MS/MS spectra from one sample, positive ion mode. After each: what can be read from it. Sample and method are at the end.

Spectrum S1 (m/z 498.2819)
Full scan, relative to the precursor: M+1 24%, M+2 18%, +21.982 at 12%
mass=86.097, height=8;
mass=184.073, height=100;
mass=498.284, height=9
Tentatively the lipid LPS 16:0 (C22H44NO9P, [M+H]+). (p = 0.62). RT 405 s. Collision energy 30.
Fragment ions: 86.097 = C5H12N+; 184.073 = C5H15NO4P+; 498.284 = C22H45NO9P+ precursor

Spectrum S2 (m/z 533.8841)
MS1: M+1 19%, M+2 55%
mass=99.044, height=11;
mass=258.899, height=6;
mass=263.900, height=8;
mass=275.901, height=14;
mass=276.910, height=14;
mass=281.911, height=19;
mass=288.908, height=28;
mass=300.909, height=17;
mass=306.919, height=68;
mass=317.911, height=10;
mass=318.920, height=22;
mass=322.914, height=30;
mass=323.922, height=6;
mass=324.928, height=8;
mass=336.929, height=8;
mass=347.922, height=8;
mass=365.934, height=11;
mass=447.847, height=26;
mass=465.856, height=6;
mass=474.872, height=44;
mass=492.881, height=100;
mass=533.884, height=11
Reads as inorganic or metal-containing ion. (p = 0.80). RT 413 s. Collision energy 30.

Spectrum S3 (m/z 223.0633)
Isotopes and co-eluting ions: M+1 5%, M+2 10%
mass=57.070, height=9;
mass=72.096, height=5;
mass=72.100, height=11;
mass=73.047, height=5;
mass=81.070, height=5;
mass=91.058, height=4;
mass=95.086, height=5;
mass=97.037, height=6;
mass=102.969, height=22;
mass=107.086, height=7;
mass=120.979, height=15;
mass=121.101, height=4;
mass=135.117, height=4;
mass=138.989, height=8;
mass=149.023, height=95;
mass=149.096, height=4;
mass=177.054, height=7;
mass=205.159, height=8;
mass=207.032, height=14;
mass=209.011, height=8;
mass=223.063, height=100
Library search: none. No confident formula. Low-mass fragments fit 107.086 C8H11+, 95.086 C7H11+, 81.070 C6H9+, 57.070 C4H9+. RT 422 s. Collision energy 30.

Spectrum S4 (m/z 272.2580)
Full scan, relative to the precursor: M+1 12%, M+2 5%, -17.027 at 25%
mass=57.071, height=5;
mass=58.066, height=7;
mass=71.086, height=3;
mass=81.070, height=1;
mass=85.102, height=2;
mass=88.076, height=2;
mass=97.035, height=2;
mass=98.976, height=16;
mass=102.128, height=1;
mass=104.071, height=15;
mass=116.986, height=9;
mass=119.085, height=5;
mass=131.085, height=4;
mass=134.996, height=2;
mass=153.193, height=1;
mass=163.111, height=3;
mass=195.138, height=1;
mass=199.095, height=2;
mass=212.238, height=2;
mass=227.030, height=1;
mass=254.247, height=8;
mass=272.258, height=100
Ion formula C16H34NO2+; adduct and structure open. RT 452 s. Collision energy 30.

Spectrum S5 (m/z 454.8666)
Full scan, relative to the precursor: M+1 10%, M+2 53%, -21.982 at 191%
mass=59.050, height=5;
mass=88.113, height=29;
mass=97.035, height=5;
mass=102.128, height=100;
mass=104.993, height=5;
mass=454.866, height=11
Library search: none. No confident formula. Low-mass fragments fit 102.128 C6H16N+, 88.113 C5H14N+, 59.050 C3H7O+. RT 470 s. Collision energy 30.

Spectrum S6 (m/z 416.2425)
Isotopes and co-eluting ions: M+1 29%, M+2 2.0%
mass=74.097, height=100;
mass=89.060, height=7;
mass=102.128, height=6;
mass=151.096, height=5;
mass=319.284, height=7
Ion formula probably C24H34NO5+. This spectrum alone may not be enough to confirm it. (p = 0.52). RT 492 s. Collision energy 30.
Fragment ions: 74.097 = C4H12N+; 102.128 = C6H16N+; 151.096 = C6H15O4+

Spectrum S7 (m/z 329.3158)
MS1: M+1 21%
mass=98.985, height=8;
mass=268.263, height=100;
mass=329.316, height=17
Ion formula C19H41N2O2+; adduct and structure open. RT 493 s. Collision energy 30.

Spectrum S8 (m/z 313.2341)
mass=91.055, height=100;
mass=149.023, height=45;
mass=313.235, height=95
[M+Na]+ of C16H34O4; a weak lead is 2-[2-(2-decoxyethoxy)ethoxy]ethanol, CCCCCCCCCCOCCOCCOCCO or something close to it. Likely class: Organooxygen compounds. Another ion of the same compound would help confirm this. (p = 0.50) The spectrum may be mixed. RT 505 s. Collision energy 30.
Fragment ions: 91.055 = C7H7+; 313.235 = C16H34NaO4+ precursor

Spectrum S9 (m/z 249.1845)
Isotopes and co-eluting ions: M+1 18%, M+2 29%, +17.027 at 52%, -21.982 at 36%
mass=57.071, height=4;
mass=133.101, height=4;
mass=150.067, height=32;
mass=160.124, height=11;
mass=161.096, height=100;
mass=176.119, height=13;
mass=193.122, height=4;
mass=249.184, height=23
C16H25O2+; most likely C16H24O2 as [M+H]+. No structure assigned. (p = 0.83). RT 505 s. Collision energy 30.
Fragment ions: 57.071 = C4H9+; 133.101 = C10H13+; 150.067 = C9H10O2+•; 160.124 = C12H16+•; 161.096 = C11H13O+; 176.119 = C12H16O+•; 193.122 = C12H17O2+; 249.184 = C16H25O2+ precursor

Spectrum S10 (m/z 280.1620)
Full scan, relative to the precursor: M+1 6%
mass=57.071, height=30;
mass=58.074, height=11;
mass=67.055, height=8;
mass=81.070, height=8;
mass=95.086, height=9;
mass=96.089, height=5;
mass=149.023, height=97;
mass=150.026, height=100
Ion formula C16H23O4+; adduct and structure open. Likely class: Benzene and substituted derivatives. The selected precursor is its M+1 isotope peak. (p = 0.98). RT 526 s. Collision energy 30.

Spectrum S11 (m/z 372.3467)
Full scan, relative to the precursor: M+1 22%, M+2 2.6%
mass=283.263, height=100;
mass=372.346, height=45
Ion formula C22H46NO3+; adduct and structure open. RT 526 s. Collision energy 30.

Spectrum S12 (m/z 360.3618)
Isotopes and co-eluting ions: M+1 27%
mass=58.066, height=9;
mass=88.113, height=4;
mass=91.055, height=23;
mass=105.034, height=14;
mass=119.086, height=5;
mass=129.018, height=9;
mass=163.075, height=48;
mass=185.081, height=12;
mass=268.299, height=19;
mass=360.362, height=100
[M]+ of C25H46N: Cetalkonium, CCCCCCCCCCCCCCCC[N+](C)(C)Cc1ccccc1, or an isomer much like it. RT 527 s. Collision energy 30.

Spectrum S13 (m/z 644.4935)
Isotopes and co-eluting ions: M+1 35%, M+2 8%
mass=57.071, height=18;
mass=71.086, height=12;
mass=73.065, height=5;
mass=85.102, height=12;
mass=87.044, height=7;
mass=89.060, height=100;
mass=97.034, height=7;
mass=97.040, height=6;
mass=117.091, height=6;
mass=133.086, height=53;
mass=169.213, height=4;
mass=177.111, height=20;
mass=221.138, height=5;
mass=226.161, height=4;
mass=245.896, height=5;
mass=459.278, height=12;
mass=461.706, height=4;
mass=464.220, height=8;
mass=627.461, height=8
[M+NH4]+ of C32H66O11; a weak lead is CCCCCCCCCCCCOCCOCCOCCOCCOCCOCCOCCOCCOCCOCCO or something close to it. (p = 0.51). RT 537 s. Collision energy 30.
Fragment ions: 57.071 = C4H9+; 71.086 = C5H11+; 73.065 = C4H9O+; 85.102 = C6H13+; 87.044 = C4H7O2+; 89.060 = C4H9O2+; 117.091 = C6H13O2+; 133.086 = C6H13O3+; 226.161 = C16H20N+
Structure candidates for C32H66O11 [M+NH4]+, most likely first: CCCCCCCCCCCCOCCOCCOCCOCCOCCOCCOCCOCCOCCOCCO (51%); other (49%)

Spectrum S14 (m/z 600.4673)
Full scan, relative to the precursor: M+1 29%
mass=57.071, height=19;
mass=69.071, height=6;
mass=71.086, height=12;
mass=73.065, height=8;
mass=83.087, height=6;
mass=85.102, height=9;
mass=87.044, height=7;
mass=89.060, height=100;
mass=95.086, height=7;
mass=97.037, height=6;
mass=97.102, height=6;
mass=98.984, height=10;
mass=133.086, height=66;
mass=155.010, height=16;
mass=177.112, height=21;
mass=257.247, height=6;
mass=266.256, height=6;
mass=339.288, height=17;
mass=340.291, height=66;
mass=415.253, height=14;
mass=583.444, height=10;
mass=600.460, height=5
[M+NH4]+ of C30H62O10; a weak lead is Polidocanol, CCCCCCCCCCCCOCCOCCOCCOCCOCCOCCOCCOCCOCCO or something close to it. Likely class: Organooxygen compounds. (p = 0.69). RT 542 s. Collision energy 30.
Fragment ions: 57.071 = C4H9+; 69.071 = C5H9+; 71.086 = C5H11+; 73.065 = C4H9O+; 83.087 = C6H11+; 85.102 = C6H13+; 87.044 = C4H7O2+; 89.060 = C4H9O2+; 95.086 = C7H11+; 97.102 = C7H13+; 133.086 = C6H13O3+; 177.112 = C8H17O4+; 257.247 = C16H33O2+; 583.444 = C30H63O10+
Structure candidates for C30H62O10 [M+NH4]+, most likely first: Polidocanol, CCCCCCCCCCCCOCCOCCOCCOCCOCCOCCOCCOCCOCCO (69%); CCCCCCCCCCCCC(O)COCCOCCOCCOCCOCCOCCOCCOCCO (3%); other (28%)

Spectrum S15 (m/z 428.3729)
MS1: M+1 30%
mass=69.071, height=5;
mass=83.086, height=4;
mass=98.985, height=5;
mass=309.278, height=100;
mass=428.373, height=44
Ion formula C25H50NO4+; adduct and structure open. RT 544 s. Collision energy 30.

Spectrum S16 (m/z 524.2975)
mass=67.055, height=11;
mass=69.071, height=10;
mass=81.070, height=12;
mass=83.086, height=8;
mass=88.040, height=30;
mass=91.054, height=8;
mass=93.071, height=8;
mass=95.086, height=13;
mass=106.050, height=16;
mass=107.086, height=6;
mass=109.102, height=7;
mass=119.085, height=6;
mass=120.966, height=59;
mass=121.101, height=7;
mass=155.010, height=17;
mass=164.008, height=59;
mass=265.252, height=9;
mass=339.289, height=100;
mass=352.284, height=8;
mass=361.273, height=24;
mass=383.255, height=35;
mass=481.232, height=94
Ion formula C24H47NO9P+; adduct and structure open. The spectrum may be mixed. RT 545 s. Collision energy 30.

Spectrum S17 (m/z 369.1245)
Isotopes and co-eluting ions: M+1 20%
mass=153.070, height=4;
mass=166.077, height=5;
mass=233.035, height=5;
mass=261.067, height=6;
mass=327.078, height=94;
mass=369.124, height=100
C21H22O4P+; most likely C21H21O4P as [M+H]+. No structure assigned. RT 556 s. Collision energy 30.

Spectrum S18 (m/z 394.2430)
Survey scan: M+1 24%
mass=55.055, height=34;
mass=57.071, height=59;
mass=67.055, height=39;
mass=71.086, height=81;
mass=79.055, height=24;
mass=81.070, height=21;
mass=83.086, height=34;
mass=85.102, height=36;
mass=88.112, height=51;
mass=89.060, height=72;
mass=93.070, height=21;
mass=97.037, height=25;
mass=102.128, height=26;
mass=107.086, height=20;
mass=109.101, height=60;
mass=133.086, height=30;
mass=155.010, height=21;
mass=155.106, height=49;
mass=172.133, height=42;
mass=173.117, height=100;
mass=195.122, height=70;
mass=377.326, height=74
Ion formula C19H38O6P+; adduct and structure open. Likely class: Glycerophospholipids. The selected precursor is its M+1 isotope peak. (p = 0.93). RT 556 s. Collision energy 30.

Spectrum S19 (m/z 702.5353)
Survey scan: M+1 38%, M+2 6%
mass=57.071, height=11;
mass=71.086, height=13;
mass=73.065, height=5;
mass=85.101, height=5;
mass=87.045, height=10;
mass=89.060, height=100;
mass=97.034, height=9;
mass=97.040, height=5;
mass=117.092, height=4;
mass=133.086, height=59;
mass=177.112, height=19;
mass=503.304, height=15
C35H76NO12+; most likely C35H72O12 as [M+NH4]+. No structure assigned. Likely class: Organooxygen compounds. (p = 0.84). RT 557 s. Collision energy 30.
Fragment ions: 57.071 = C4H9+; 71.086 = C5H11+; 73.065 = C4H9O+; 85.101 = C6H13+; 87.045 = C4H7O2+; 89.060 = C4H9O2+; 117.092 = C6H13O2+; 133.086 = C6H13O3+; 177.112 = C8H17O4+
Structure candidates for C35H72O12 [M+NH4]+, most likely first: CCCCCCCCCCCCCOCCOCCOCCOCCOCCOCCOCCOCCOCCOCCOCCO (46%); CC(C)CCCCCCCCCCOCCOCCOCCOCCOCCOCCOCCOCCOCCOCCOCCO (4%); other (50%)

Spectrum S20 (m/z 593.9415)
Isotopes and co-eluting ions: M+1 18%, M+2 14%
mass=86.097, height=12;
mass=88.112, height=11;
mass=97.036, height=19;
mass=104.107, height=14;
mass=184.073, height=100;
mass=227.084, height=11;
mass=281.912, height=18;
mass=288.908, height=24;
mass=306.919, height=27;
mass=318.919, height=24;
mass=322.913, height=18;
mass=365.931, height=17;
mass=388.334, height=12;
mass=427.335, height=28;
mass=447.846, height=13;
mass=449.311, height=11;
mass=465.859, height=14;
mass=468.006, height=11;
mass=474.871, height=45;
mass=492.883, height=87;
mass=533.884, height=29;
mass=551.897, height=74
Reads as inorganic or metal-containing ion. (p = 0.80). RT 559 s. Collision energy 30.

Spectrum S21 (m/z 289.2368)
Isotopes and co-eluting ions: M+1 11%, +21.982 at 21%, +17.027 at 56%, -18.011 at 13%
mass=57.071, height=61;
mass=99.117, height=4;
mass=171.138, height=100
Tentatively 2-(2-butoxyethoxy)ethyl 2-ethylhexanoate, CCCCOCCOCCOC(=O)C(CC)CCCC (C16H32O4, [M+H]+). Likely class: Fatty Acyls. (p = 0.52). RT 563 s. Collision energy 30.
Fragment ions: 57.071 = C4H9+; 99.117 = C7H15+; 171.138 = C10H19O2+
Structure candidates for C16H32O4 [M+H]+, most likely first: 2-(2-butoxyethoxy)ethyl 2-ethylhexanoate, CCCCOCCOCCOC(=O)C(CC)CCCC (52%); other (48%)

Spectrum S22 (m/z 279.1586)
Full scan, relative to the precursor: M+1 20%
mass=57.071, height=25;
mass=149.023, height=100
C16H23O4+; most likely C16H22O4 as [M+H]+. No structure assigned. Likely class: Benzene and substituted derivatives. (p = 1.00). RT 569 s. Collision energy 30.
Fragment ions: 57.071 = C4H9+; 149.023 = C8H5O3+
Structure candidates for C16H22O4 [M+H]+, most likely first: Dibutyl phthalate, CCCCOC(=O)c1ccccc1C(=O)OCCCC (30%); Diisobutyl phthalate, CC(C)COC(=O)c1ccccc1C(=O)OCC(C)C (11%); other (59%)

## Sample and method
Organism: Mus musculus
Instrument: Thermo Q Exactive Plus Orbitrap
Study design: Mouse N2A cells lacking Piezo1 were transfected with an empty tdTomato vector (mock), TMEM120A or TMEM120B. Lipid profiles were compared to test whether TMEM120A changes cellular lipid content, which could explain its inhibition of PIEZO2 channels.
Run details: material: Neuro2A cells; strain: N2A Piezo1 knockout cell line; time: 48 hours after transfection; method: positive ionization, reversed phase lipidomics; chromatography: Reversed phase; Agilent InfinityLab Poroshell 120 EC-C18 (100 x 3mm,2.7um)
Title: Analysis of lipid profiles of N2A-Pz1-KO cells expressing tdTOMATO-vector (mock), TMEM120A, or TMEM120B
Repository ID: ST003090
